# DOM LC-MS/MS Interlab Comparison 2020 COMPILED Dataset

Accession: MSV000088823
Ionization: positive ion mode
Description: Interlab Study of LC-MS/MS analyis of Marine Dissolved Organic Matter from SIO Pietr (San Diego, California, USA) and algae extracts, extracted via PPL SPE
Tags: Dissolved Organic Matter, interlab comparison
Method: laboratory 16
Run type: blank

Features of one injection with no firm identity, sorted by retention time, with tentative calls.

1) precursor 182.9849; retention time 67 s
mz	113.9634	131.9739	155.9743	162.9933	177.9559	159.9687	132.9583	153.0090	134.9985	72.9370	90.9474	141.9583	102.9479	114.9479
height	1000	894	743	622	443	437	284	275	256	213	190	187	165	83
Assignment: Reads as inorganic or metal-containing ion. Estimated probability 0.80.

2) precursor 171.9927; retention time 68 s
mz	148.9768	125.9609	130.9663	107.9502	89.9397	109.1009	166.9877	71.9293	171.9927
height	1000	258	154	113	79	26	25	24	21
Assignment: Reads as inorganic or metal-containing ion. Estimated probability 0.80.

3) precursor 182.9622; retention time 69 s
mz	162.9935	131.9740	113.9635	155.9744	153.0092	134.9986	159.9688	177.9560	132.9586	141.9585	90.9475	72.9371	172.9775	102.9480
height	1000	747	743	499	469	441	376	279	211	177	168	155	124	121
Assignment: Reads as inorganic or metal-containing ion. Estimated probability 0.80.

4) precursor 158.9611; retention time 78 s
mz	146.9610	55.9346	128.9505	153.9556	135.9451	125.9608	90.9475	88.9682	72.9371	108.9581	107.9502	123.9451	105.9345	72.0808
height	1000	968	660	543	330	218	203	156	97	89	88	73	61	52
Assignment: Reads as inorganic or metal-containing ion. Estimated probability 0.80.

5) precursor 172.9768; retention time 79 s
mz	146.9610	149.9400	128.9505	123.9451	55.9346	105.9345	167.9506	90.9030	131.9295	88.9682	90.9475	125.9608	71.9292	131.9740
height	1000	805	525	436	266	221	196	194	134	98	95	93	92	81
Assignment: Reads as inorganic or metal-containing ion. Estimated probability 0.80.

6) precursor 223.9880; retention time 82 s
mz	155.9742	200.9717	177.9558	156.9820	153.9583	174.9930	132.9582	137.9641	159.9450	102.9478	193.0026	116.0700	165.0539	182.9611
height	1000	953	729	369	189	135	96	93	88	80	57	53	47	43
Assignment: Reads as inorganic or metal-containing ion. Estimated probability 0.80.

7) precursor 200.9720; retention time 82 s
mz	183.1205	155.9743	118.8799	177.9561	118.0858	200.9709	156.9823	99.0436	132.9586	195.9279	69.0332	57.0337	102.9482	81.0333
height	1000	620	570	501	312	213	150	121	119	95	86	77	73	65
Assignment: Reads as inorganic or metal-containing ion. This scan alone may not settle the call. Estimated probability 0.78.

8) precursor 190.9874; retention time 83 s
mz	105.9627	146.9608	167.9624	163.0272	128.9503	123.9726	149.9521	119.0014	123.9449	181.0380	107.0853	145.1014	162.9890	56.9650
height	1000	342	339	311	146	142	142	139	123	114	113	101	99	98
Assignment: Reads as inorganic or metal-containing ion. Estimated probability 0.80.
